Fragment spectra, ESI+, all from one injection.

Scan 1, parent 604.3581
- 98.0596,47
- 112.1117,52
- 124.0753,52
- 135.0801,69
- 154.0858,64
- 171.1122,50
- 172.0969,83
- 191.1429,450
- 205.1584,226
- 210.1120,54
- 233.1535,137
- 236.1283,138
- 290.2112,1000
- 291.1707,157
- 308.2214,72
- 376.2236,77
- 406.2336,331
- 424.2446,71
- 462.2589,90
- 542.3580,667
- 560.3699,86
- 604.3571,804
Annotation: Small ions: 172.0969 C8H14NO3+, 112.1117 C7H14N+. Candidate ion formulas, none certain: C32H50N3O8+ (100% of fragment height). Retention 220 s.

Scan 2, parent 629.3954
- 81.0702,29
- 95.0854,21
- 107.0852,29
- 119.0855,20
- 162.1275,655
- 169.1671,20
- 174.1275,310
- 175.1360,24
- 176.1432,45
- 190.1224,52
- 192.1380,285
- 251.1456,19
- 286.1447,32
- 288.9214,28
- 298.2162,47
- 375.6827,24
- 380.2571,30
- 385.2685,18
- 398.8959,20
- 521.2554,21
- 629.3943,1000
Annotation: Small ions: 174.1275 C12H16N+, 162.1275 C11H16N+. Candidate ion formulas, none certain: C39H53N2O5+ (81% of fragment height). Retention 228 s.

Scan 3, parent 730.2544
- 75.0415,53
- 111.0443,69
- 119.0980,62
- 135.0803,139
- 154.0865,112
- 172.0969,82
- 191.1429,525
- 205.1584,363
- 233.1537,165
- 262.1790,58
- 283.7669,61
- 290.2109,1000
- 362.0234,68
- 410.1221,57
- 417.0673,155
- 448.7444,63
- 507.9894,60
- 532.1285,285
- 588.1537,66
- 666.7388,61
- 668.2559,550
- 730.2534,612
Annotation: Candidate ion formulas, none certain: C32H44NO18+ (84% of fragment height). Assuming C32H44NO18+: peaks explained: 668.2559 C31H42NO15+, 588.1537 C24H30NO16+, 532.1285 C21H26NO15+, 417.0673 C16H17O13+, 290.2109 C18H28NO2+, 262.1790 C16H24NO2+, 233.1537 C15H21O2+, 205.1584 C14H21O+, 191.1429 C13H19O+, 172.0969 C8H14NO3+, 154.0865 C8H12NO2+, 135.0803 C9H11O+, 111.0443 C6H7O2+. Retention 234 s.

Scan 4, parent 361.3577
- 78.9407,7
- 84.0809,136 "C5H10N+"
- 86.0963,10 "C5H12N+"
- 95.0855,18 "C7H11+"
- 98.0965,102 "C6H12N+"
- 101.1070,11 "C5H13N2+"
- 107.0855,7
- 109.1009,20 "C8H13+"
- 121.1019,9
- 123.1167,20 "C9H15+"
- 135.1168,18 "C10H15+"
- 138.1272,21 "C9H16N+"
- 140.1433,62 "C9H18N+"
- 149.1321,22 "C11H17+"
- 169.1703,37 "C10H21N2+"
- 205.1951,12 "C15H25+"
- 224.9657,8
- 274.2539,7
- 276.2692,24 "C19H34N+"
- 290.2840,230 "C20H36N+"
- 293.2943,20 "C19H37N2+"
- 361.3575,1000 "precursor"
Annotation: C24H45N2+; most likely C24H44N2 as [M+H]+. No structure assigned. Retention 214 s.

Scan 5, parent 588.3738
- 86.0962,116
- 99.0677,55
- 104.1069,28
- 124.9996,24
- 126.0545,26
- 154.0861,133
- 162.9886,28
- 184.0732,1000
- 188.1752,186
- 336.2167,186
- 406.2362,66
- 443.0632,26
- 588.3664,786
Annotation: Small ions: 86.0962 C5H12N+. Retention 224 s.

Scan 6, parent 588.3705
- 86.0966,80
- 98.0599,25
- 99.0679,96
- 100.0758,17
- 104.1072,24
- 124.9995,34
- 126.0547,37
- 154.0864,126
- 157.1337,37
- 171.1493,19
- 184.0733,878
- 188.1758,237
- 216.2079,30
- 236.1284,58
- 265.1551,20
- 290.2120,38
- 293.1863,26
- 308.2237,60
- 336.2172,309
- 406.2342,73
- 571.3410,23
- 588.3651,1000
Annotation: Small ions: 154.0864 C8H12NO2+, 86.0966 C5H12N+. Retention 223 s.

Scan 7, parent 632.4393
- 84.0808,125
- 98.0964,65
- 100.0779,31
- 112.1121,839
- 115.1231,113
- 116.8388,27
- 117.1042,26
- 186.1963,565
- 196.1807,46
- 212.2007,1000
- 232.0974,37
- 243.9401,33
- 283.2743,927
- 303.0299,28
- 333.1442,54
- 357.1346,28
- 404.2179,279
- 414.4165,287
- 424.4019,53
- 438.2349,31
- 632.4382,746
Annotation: Small ions: 115.1231 C6H15N2+, 112.1121 C7H14N+, 98.0964 C6H12N+, 84.0808 C5H10N+. Retention 203 s.

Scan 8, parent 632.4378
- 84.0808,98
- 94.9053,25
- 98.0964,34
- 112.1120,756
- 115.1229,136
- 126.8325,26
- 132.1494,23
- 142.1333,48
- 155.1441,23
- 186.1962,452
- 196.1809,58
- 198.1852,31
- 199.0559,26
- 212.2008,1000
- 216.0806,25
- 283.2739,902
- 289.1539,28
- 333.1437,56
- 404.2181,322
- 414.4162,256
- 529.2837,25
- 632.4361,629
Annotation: Small ions: 115.1229 C6H15N2+, 112.1120 C7H14N+, 84.0808 C5H10N+. Candidate ion formulas, none certain: C34H58N5O6+ (89% of fragment height). Retention 197 s.

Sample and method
Sample origin: Tunicata
MS platform: 6545 Q-TOF LC/MS
Study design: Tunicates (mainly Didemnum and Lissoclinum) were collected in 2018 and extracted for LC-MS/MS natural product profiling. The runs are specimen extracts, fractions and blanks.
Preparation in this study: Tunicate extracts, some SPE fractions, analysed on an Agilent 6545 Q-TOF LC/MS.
Method: Agilent 6545 Q-TOF LC/MS
Material: tunicate
Dataset: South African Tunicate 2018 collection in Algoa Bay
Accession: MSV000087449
